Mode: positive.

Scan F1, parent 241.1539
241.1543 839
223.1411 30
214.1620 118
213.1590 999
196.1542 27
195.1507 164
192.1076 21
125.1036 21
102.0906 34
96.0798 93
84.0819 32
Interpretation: Best ion formula, uncertain: C12H21N2O3+. Confidence 0.51. Observed at 162 s.
Fragment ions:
  96.0798 = C6H10N+
  213.1590 = C11H21N2O2+ (loss of CO)
  241.1543 = precursor

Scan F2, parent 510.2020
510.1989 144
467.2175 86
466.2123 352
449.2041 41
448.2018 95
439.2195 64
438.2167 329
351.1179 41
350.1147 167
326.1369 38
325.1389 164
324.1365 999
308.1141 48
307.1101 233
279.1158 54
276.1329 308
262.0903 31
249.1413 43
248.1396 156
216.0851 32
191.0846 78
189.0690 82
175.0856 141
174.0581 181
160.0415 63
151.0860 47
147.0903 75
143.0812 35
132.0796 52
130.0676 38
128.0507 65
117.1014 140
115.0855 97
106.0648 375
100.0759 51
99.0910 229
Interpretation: Best ion formula, uncertain: C22H32N5O7S+. Confidence 0.56. Observed at 164 s.
Fragment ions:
  99.0910 = C5H11N2+
  100.0759 = C5H10NO+
  106.0648 = C7H8N+
  115.0855 = C5H11N2O+
  117.1014 = C5H13N2O+
  128.0507 = C6H10NS+
  132.0796 = C9H10N+
  147.0903 = C9H11N2+
  151.0860 = C8H11N2O+
  160.0415 = C6H10NO2S+
  174.0581 = C7H12NO2S+
  175.0856 = C10H11N2O+
  276.1329 = C14H18N3O3+
  307.1101 = C15H19N2O3S+
  324.1365 = C15H22N3O3S+
  350.1147 = C16H20N3O4S+
  448.2018 = C22H30N3O7+ (loss of H2N2S)
  510.1989 = precursor

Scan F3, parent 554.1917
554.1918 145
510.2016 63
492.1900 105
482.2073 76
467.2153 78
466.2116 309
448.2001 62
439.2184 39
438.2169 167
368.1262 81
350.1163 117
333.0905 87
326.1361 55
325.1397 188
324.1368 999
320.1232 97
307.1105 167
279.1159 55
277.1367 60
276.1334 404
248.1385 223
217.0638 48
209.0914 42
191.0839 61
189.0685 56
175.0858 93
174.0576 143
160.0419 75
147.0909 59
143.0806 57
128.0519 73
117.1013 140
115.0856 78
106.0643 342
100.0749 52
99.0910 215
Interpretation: C23H32N5O9S+; most likely C23H31N5O9S as [M+H]+. No structure assigned. Likely class: Carboxylic acids and derivatives. Confidence 0.81. Observed at 165 s.
Chance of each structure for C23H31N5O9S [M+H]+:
  CCN(CCNC(=O)NC(C(=O)NC(C(=O)O)C1NC(C(=O)O)C(C)(C)S1)c1ccccc1)C(=O)C(=O)O, p=28%
  not listed, p=72%
Fragment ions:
  99.0910 = C5H11N2+
  100.0749 = C5H10NO+
  106.0643 = C7H8N+
  115.0856 = C5H11N2O+
  117.1013 = C5H13N2O+
  128.0519 = C6H10NS+
  143.0806 = C6H11N2O2+
  147.0909 = C9H11N2+
  160.0419 = C6H10NO2S+
  174.0576 = C7H12NO2S+
  175.0858 = C10H11N2O+
  209.0914 = C10H13N2O3+
  248.1385 = C13H18N3O2+
  482.2073 = C22H32N3O9+ (loss of CN2S)
  492.1900 = C22H30N5O6S+ (loss of CH2O3)
  510.2016 = C22H32N5O7S+ (loss of CO2)
  554.1918 = precursor

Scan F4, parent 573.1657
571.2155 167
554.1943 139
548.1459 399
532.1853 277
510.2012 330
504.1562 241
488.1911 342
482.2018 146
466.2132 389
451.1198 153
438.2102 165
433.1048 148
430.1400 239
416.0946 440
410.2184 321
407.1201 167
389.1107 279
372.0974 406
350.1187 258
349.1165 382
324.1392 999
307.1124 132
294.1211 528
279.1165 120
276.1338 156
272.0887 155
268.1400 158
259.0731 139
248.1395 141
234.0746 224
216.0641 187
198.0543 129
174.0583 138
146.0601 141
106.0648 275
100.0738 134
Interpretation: Fragments with one fitting formula: 106.0648 C7H8N+. Observed at 166 s.

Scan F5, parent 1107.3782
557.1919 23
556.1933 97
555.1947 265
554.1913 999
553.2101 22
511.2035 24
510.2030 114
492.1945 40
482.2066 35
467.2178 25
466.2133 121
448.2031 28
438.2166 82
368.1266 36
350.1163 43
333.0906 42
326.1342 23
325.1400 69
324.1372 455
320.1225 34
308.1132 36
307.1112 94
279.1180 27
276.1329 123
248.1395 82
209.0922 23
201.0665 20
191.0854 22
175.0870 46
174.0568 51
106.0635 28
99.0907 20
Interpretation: Best ion formula, uncertain: C46H63N10O18S2+. Another ion of the same compound would help confirm this. Some main peaks are unassigned, so the spectrum may be mixed. Observed at 165 s.

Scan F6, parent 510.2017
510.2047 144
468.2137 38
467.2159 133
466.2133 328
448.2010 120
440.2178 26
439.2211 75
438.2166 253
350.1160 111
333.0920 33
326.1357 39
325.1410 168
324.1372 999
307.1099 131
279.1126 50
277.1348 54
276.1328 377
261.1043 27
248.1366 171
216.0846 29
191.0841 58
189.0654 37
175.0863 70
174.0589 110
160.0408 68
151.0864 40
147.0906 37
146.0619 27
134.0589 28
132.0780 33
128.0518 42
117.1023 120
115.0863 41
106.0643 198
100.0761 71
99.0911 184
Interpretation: Best ion formula, uncertain: C22H32N5O7S+. Confidence 0.56. Observed at 162 s.
Fragment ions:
  99.0911 = C5H11N2+
  100.0761 = C5H10NO+
  106.0643 = C7H8N+
  115.0863 = C5H11N2O+
  117.1023 = C5H13N2O+
  128.0518 = C6H10NS+
  151.0864 = C8H11N2O+
  160.0408 = C6H10NO2S+
  175.0863 = C10H11N2O+
  248.1366 = C13H18N3O2+
  276.1328 = C14H18N3O3+
  307.1099 = C15H19N2O3S+
  438.2166 = C20H32N5O4S+ (loss of C2O3)

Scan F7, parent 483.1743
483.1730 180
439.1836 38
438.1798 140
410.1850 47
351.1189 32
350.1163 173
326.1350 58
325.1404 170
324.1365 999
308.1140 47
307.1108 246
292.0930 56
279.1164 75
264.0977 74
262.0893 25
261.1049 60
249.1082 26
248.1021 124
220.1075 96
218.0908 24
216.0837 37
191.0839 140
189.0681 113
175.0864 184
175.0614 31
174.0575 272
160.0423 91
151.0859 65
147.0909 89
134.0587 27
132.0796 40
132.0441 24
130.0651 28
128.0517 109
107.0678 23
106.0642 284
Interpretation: Best ion formula, uncertain: C20H28N5O7S+. The selected precursor is its M+1 isotope peak. Confidence 0.70. Observed at 163 s.

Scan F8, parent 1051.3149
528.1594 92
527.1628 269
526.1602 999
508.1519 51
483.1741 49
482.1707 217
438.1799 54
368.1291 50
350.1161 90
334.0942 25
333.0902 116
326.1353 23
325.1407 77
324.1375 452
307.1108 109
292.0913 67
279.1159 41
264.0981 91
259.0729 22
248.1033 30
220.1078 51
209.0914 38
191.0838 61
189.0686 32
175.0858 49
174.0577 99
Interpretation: Best ion formula, uncertain: C42H55N10O18S2+. Some main peaks are unassigned, so the spectrum may be mixed. Observed at 160 s.

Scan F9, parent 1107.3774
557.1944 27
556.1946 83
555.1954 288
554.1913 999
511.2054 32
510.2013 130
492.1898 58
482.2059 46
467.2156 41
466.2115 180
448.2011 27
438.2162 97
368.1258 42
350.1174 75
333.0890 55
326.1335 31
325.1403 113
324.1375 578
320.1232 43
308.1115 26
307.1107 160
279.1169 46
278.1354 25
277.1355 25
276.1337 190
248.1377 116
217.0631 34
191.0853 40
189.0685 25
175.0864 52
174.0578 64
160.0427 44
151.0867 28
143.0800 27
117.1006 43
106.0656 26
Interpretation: Best ion formula, uncertain: C46H63N10O18S2+. Another ion of the same compound would help confirm this. Observed at 164 s.

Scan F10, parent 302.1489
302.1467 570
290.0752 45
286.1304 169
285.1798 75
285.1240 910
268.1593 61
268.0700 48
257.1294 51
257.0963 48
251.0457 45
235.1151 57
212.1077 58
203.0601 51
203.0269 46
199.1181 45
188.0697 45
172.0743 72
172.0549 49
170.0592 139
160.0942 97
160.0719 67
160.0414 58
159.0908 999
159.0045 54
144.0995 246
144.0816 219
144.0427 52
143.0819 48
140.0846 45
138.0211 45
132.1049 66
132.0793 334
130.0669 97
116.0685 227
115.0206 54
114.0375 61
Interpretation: Likely trp-pro, NC(Cc1c[nH]c2ccccc12)C(=O)N1CCCC1C(=O)O or a close isomer (C16H19N3O3, [M+H]+). Likely class: Carboxylic acids and derivatives. Confidence 0.79. Observed at 168 s.
Chance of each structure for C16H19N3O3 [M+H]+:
  trp-pro, NC(Cc1c[nH]c2ccccc12)C(=O)N1CCCC1C(=O)O, p=79%
  NC(Cc1cc2ccccc2[nH]1)C(=O)N1CCCC1C(=O)O, p=11%
  not listed, p=10%
Fragment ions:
  116.0685 = C5H10NO2+
  132.0793 = C9H10N+
  144.0427 = C9H6NO+
  159.0908 = C10H11N2+
  170.0592 = C11H8NO+
  172.0743 = C11H10NO+
  188.0697 = C11H10NO2+
  286.1304 = C16H18N2O3+•
  302.1467 = precursor

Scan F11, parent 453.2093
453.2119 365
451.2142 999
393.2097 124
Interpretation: Best ion formula, uncertain: C24H31F2O6+. This scan alone may not settle the call. Some main peaks are unassigned, so the spectrum may be mixed. Observed at 167 s.

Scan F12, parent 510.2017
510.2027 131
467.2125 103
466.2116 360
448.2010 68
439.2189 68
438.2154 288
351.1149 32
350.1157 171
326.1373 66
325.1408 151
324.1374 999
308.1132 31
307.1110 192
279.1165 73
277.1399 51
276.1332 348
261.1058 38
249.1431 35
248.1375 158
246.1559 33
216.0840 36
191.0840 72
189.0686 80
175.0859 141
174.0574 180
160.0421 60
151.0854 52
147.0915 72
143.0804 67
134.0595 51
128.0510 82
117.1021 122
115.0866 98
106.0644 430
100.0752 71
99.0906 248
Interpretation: Best ion formula, uncertain: C22H32N5O7S+. Confidence 0.56. Observed at 165 s.
Fragment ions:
  99.0906 = C5H11N2+
  100.0752 = C5H10NO+
  106.0644 = C7H8N+
  115.0866 = C5H11N2O+
  117.1021 = C5H13N2O+
  128.0510 = C6H10NS+
  134.0595 = C8H8NO+
  143.0804 = C6H11N2O2+
  147.0915 = C9H11N2+
  151.0854 = C8H11N2O+
  160.0421 = C6H10NO2S+
  174.0574 = C7H12NO2S+
  175.0859 = C10H11N2O+
  248.1375 = C13H18N3O2+
  276.1332 = C14H18N3O3+
  438.2154 = C20H32N5O4S+ (loss of C2O3)
  466.2116 = C21H32N5O5S+ (loss of CO2)
  510.2027 = precursor

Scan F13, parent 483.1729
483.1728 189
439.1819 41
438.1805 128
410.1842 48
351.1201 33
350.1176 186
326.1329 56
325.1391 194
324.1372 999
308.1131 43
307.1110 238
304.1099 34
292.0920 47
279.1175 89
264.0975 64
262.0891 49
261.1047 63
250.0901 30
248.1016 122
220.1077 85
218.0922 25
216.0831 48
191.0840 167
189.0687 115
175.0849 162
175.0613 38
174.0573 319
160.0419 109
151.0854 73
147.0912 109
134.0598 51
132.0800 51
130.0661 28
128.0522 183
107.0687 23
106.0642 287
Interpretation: Best ion formula, uncertain: C20H28N5O7S+. The selected precursor is its M+1 isotope peak. Confidence 0.70. Observed at 164 s.

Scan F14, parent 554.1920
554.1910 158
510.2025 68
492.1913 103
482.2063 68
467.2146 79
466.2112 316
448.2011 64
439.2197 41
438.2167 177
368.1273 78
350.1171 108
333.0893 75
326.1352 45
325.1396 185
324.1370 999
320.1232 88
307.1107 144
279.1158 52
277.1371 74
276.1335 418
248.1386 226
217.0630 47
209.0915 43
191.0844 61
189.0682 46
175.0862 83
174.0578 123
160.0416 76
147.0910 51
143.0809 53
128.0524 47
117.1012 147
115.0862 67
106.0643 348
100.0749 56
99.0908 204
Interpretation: C23H32N5O9S+; most likely C23H31N5O9S as [M+H]+. No structure assigned. Likely class: Carboxylic acids and derivatives. Confidence 0.81. Observed at 163 s.
Chance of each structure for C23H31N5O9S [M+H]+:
  CCN(CCNC(=O)NC(C(=O)NC(C(=O)O)C1NC(C(=O)O)C(C)(C)S1)c1ccccc1)C(=O)C(=O)O, p=28%
  not listed, p=72%
Fragment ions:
  99.0908 = C5H11N2+
  100.0749 = C5H10NO+
  106.0643 = C7H8N+
  115.0862 = C5H11N2O+
  117.1012 = C5H13N2O+
  128.0524 = C6H10NS+
  143.0809 = C6H11N2O2+
  147.0910 = C9H11N2+
  160.0416 = C6H10NO2S+
  174.0578 = C7H12NO2S+
  175.0862 = C10H11N2O+
  209.0915 = C10H13N2O3+
  248.1386 = C13H18N3O2+
  554.1910 = precursor

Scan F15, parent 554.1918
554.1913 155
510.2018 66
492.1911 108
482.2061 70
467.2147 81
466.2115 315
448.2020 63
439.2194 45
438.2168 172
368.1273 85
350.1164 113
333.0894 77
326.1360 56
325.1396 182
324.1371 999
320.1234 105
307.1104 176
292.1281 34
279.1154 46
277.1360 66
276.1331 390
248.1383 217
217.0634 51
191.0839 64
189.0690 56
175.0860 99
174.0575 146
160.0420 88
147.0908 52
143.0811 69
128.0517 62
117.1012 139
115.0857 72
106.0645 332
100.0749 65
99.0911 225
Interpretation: C23H32N5O9S+; most likely C23H31N5O9S as [M+H]+. No structure assigned. Likely class: Carboxylic acids and derivatives. Confidence 0.81. Observed at 164 s.
Chance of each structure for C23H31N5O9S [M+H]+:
  CCN(CCNC(=O)NC(C(=O)NC(C(=O)O)C1NC(C(=O)O)C(C)(C)S1)c1ccccc1)C(=O)C(=O)O, p=28%
  not listed, p=72%
Fragment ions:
  99.0911 = C5H11N2+
  100.0749 = C5H10NO+
  106.0645 = C7H8N+
  115.0857 = C5H11N2O+
  117.1012 = C5H13N2O+
  128.0517 = C6H10NS+
  143.0811 = C6H11N2O2+
  147.0908 = C9H11N2+
  160.0420 = C6H10NO2S+
  174.0575 = C7H12NO2S+
  175.0860 = C10H11N2O+
  248.1383 = C13H18N3O2+
  276.1331 = C14H18N3O3+
  510.2018 = C22H32N5O7S+ (loss of CO2)
  554.1913 = precursor

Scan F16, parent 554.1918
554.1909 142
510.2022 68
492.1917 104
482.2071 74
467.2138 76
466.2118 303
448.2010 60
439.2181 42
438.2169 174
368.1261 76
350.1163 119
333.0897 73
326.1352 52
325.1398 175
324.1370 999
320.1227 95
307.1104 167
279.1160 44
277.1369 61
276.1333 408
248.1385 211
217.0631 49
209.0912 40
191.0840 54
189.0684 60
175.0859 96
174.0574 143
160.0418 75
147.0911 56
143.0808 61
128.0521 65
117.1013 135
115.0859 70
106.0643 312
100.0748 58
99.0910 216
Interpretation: C23H32N5O9S+; most likely C23H31N5O9S as [M+H]+. No structure assigned. Likely class: Carboxylic acids and derivatives. Confidence 0.81. Observed at 164 s.
Chance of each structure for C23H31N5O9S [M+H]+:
  CCN(CCNC(=O)NC(C(=O)NC(C(=O)O)C1NC(C(=O)O)C(C)(C)S1)c1ccccc1)C(=O)C(=O)O, p=28%
  not listed, p=72%
Fragment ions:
  99.0910 = C5H11N2+
  100.0748 = C5H10NO+
  106.0643 = C7H8N+
  115.0859 = C5H11N2O+
  117.1013 = C5H13N2O+
  128.0521 = C6H10NS+
  143.0808 = C6H11N2O2+
  147.0911 = C9H11N2+
  160.0418 = C6H10NO2S+
  174.0574 = C7H12NO2S+
  175.0859 = C10H11N2O+
  248.1385 = C13H18N3O2+
  276.1333 = C14H18N3O3+
  482.2071 = C22H32N3O9+ (loss of CN2S)
  492.1917 = C23H30N3O9+ (loss of H2N2S)
  554.1909 = precursor

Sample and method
Sample origin: Homo sapiens
Acquired on: maXis
Study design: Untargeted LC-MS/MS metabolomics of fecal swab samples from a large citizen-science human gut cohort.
Material: feces
Extract: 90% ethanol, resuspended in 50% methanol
Title: AmericanGut3K dataset
